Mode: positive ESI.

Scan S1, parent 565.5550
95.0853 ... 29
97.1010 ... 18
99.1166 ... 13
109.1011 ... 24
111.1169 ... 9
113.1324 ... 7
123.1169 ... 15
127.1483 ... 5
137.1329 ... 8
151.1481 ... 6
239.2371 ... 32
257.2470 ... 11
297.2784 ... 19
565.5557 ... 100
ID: Best ion formula, uncertain: C37H73O3+. This ion alone may not settle the call. (p = 0.59). Retention 3915 s.
Fragment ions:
- 95.0853 = C7H11+
- 97.1010 = C7H13+
- 99.1166 = C7H15+
- 109.1011 = C8H13+
- 111.1169 = C8H15+
- 113.1324 = C8H17+
- 123.1169 = C9H15+
- 127.1483 = C9H19+
- 137.1329 = C10H17+
- 151.1481 = C11H19+
- 239.2371 = C16H31O+
- 257.2470 = C16H33O2+
- 297.2784 = C19H37O2+
- 565.5557 = C37H73O3+ (precursor)

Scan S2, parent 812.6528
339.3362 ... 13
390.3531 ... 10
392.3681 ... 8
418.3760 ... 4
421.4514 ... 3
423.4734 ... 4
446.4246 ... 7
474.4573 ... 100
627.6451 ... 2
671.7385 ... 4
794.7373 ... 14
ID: Ion formula C47H91NO7P+; adduct and structure open. Class: Glycerophospholipids. A better scan would help confirm this. (p = 0.97). Retention 3920 s.

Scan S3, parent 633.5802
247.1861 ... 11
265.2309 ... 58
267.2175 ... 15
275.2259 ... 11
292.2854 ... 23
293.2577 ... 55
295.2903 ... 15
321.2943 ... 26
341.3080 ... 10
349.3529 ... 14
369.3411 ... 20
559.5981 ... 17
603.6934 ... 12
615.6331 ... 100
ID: Best ion formula, uncertain: C41H77O4+. A better scan would help confirm this. Retention 3928 s.

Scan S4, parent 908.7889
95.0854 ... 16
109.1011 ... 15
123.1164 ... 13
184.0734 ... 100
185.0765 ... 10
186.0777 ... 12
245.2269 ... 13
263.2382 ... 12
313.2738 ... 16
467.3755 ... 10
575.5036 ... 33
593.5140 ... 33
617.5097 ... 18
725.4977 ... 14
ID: Fragments with one fitting formula: 123.1164 C9H15+, 109.1011 C8H13+, 95.0854 C7H11+. Retention 3929 s.

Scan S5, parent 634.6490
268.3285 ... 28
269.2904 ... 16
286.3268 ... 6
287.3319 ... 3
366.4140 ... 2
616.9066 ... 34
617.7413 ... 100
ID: Best ion formula, uncertain: C42H84NO2+. Much of the strong signal is not assigned to this ion. Retention 3933 s.

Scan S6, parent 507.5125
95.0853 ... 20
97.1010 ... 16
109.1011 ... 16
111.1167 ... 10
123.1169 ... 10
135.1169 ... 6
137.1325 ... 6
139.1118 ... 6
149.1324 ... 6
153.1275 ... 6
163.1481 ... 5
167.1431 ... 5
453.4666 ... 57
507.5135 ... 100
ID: Best ion formula, uncertain: C34H67O2+. (p = 0.52). Retention 3949 s.
Fragment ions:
- 95.0853 = C7H11+
- 97.1010 = C7H13+
- 109.1011 = C8H13+
- 111.1167 = C8H15+
- 123.1169 = C9H15+
- 135.1169 = C10H15+
- 137.1325 = C10H17+
- 139.1118 = C9H15O+
- 149.1324 = C11H17+
- 153.1275 = C10H17O+
- 163.1481 = C12H19+
- 167.1431 = C11H19O+
- 453.4666 = C30H61O2+ (C4H6 lost)
- 507.5135 = C34H67O2+ (precursor)

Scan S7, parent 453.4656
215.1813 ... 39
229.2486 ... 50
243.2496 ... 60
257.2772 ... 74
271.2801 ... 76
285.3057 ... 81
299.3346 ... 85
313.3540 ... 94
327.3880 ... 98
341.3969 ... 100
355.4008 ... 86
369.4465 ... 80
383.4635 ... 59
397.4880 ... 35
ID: Best ion formula, uncertain: C30H61O2+. A better scan would help confirm this. Much of the strong signal is not assigned to this ion. Retention 3949 s.

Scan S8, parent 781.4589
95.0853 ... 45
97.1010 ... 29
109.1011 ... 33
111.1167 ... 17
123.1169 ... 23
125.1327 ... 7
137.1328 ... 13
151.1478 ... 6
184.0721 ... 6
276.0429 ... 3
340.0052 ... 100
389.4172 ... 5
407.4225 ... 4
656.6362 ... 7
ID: Fragments with one fitting formula: 151.1478 C11H19+, 137.1328 C10H17+, 125.1327 C9H17+, 123.1169 C9H15+, 111.1167 C8H15+, 109.1011 C8H13+, 97.1010 C7H13+, 95.0853 C7H11+. Retention 3952 s.

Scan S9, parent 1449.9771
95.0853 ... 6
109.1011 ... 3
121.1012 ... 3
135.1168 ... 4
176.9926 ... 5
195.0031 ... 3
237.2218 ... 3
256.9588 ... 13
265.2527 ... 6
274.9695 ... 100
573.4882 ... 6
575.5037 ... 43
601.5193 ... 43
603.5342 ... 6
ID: Best ion formula, uncertain: C79H144NaO17P2+. (p = 0.64). Retention 3953 s.
Fragment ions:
- 95.0853 = C7H11+
- 176.9926 = C3H7NaO5P+
- 256.9588 = C3H8NaO8P2+
- 265.2527 = C18H33O+
- 274.9695 = C3H10NaO9P2+

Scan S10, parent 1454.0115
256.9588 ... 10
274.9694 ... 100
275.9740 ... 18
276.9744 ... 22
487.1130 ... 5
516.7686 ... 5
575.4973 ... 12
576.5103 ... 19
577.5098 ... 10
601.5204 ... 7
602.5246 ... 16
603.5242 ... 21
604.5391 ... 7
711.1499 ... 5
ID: Best ion formula, uncertain: C81H147O17P2+. This ion alone may not settle the call. Retention 3958 s.

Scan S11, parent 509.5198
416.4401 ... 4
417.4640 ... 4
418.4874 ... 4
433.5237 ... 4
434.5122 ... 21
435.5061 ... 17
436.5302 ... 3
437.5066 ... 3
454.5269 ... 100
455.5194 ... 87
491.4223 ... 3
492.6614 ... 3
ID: Likely inorganic or metal-containing ion. A better scan would help confirm this. (p = 0.78). Retention 3961 s.

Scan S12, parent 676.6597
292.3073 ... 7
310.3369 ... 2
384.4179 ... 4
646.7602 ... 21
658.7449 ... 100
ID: Ion formula C44H86NO3+; adduct and structure open. A better scan would help confirm this. Much of the strong signal is not assigned to this ion. Retention 3974 s.

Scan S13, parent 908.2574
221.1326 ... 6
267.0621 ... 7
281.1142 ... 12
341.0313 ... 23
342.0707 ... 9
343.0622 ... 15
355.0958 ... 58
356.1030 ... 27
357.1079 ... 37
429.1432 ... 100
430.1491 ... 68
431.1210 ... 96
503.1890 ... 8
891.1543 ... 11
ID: Likely siloxane background ion. A better scan would help confirm this. (p = 0.93). Retention 3985 s.

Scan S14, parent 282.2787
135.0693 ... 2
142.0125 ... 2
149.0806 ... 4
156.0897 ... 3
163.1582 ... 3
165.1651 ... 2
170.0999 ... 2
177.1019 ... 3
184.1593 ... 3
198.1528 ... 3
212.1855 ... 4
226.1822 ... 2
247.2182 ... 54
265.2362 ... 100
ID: Ion formula C18H36NO+; adduct and structure open. A better scan would help confirm this. Much of the strong signal is not assigned to this ion. Retention 3988 s.

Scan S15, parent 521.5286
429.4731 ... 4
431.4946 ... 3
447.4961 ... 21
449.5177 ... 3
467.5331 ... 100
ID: Likely inorganic or metal-containing ion. A better scan would help confirm this. (p = 0.78). Retention 4004 s.

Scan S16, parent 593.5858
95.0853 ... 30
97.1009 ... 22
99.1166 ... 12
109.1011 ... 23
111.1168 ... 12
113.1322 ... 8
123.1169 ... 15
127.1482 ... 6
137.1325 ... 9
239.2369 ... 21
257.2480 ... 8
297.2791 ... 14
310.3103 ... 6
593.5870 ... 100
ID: Best ion formula, uncertain: C39H77O3+. A better scan would help confirm this. (p = 0.69). Retention 4008 s.
Fragment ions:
- 95.0853 = C7H11+
- 97.1009 = C7H13+
- 99.1166 = C7H15+
- 109.1011 = C8H13+
- 111.1168 = C8H15+
- 113.1322 = C8H17+
- 123.1169 = C9H15+
- 127.1482 = C9H19+
- 137.1325 = C10H17+
- 239.2369 = C16H31O+
- 257.2480 = C16H33O2+
- 297.2791 = C19H37O2+
- 593.5870 = C39H77O3+ (precursor)

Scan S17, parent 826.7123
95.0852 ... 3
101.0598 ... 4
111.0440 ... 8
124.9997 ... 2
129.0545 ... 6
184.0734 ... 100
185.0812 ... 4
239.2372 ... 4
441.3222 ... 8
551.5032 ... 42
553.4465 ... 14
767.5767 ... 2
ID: Fragments with one fitting formula: 129.0545 C6H9O3+, 111.0440 C6H7O2+. Retention 4014 s.

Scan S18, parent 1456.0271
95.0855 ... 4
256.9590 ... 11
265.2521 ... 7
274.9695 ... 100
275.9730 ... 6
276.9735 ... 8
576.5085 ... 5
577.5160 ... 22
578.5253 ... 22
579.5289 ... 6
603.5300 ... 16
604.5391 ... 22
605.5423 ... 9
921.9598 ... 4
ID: Best ion formula, uncertain: C81H149O17P2+. This ion alone may not settle the call. Retention 4033 s.

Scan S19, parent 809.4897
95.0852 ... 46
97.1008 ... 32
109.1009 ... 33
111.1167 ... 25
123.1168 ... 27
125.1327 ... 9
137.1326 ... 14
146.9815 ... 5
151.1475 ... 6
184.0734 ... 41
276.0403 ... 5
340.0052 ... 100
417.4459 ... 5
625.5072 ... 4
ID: Fragments with one fitting formula: 137.1326 C10H17+, 125.1327 C9H17+, 123.1168 C9H15+, 111.1167 C8H15+, 109.1009 C8H13+, 97.1008 C7H13+, 95.0852 C7H11+. Retention 4038 s.

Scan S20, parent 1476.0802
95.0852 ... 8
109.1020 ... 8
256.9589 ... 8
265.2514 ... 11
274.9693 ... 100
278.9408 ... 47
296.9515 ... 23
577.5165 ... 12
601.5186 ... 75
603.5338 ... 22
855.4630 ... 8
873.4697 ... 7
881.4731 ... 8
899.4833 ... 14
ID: Fragments with one fitting formula: 95.0852 C7H11+. Retention 4040 s.

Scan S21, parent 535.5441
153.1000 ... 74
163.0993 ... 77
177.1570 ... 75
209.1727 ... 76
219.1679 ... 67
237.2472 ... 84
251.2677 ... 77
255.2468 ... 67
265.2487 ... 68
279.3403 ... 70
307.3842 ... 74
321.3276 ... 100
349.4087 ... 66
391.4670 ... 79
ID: Likely inorganic or metal-containing ion. A better scan would help confirm this. (p = 0.78). Retention 4048 s.

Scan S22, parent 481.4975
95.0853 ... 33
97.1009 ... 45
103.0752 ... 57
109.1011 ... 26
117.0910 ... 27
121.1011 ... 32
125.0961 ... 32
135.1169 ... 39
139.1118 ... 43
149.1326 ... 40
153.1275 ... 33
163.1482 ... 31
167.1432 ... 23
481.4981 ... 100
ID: Best ion formula, uncertain: C32H65O2+. Class: Fatty Acyls. (p = 0.81). Retention 4049 s.
Fragment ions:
- 95.0853 = C7H11+
- 97.1009 = C7H13+
- 103.0752 = C5H11O2+
- 109.1011 = C8H13+
- 117.0910 = C6H13O2+
- 121.1011 = C9H13+
- 125.0961 = C8H13O+
- 135.1169 = C10H15+
- 139.1118 = C9H15O+
- 149.1326 = C11H17+
- 153.1275 = C10H17O+
- 163.1482 = C12H19+
- 167.1432 = C11H19O+
- 481.4981 = C32H65O2+ (precursor)

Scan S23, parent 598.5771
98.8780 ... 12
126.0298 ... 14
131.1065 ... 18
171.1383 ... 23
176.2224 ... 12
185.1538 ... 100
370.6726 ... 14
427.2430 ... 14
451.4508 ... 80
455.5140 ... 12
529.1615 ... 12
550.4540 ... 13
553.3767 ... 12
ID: Best ion formula, uncertain: C37H76NO4+. Retention 4057 s.
Fragment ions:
- 131.1065 = C7H15O2+
- 171.1383 = C10H19O2+
- 185.1538 = C11H21O2+
- 451.4508 = C30H59O2+ (C7H17NO2 lost)

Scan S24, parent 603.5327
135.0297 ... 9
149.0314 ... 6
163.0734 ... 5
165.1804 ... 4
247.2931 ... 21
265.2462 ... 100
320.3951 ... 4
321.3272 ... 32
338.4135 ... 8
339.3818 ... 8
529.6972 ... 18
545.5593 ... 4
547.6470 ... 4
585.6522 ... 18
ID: Ion formula C39H71O4+; adduct and structure open. A better scan would help confirm this. Retention 4062 s.

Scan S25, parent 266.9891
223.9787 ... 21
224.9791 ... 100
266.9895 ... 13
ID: Likely inorganic or metal-containing ion. (p = 0.80). Retention 4071 s.

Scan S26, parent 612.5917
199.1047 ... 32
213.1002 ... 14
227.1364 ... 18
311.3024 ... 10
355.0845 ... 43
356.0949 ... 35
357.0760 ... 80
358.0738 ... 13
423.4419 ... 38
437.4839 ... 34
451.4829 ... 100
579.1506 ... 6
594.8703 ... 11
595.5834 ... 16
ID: Best ion formula, uncertain: C38H78NO4+. Much of the strong signal is not assigned to this ion. Retention 4086 s.

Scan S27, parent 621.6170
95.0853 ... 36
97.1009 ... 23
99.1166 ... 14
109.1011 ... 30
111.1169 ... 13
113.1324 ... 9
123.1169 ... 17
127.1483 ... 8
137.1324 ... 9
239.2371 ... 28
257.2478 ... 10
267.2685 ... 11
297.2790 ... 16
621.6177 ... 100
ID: Candidate ion formulas, none certain: C41H81O3+, score 0.86. If right, neutral C41H80O3, [M+H]+. If C41H81O3+: peaks explained: 297.2790 C19H37O2+, 267.2685 C18H35O+, 257.2478 C16H33O2+, 239.2371 C16H31O+, 137.1324 C10H17+, 127.1483 C9H19+, 123.1169 C9H15+, 113.1324 C8H17+, 111.1169 C8H15+, 109.1011 C8H13+, 99.1166 C7H15+, 97.1009 C7H13+, 95.0853 C7H11+. Retention 4090 s.

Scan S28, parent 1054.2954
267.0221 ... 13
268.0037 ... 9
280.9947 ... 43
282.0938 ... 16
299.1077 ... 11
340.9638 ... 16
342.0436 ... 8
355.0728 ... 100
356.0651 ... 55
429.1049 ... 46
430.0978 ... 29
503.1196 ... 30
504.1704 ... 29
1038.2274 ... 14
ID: Likely siloxane background ion. A better scan would help confirm this. (p = 0.93). Retention 4095 s.

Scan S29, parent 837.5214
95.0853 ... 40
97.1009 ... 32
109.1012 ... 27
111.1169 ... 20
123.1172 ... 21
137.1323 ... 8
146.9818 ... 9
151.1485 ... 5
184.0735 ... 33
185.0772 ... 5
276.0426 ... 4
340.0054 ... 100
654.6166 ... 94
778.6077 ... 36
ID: Fragments with one fitting formula: 137.1323 C10H17+, 123.1172 C9H15+, 111.1169 C8H15+, 109.1012 C8H13+, 97.1009 C7H13+, 95.0853 C7H11+. Retention 4113 s.

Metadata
Species: Homo sapiens
Acquired on: LTQ Orbitrap Velos
Material: Calu-3 2B4 cells
Time: 3 hours
Method: lipidomics, positive mode
Treatment: mock infection
Project: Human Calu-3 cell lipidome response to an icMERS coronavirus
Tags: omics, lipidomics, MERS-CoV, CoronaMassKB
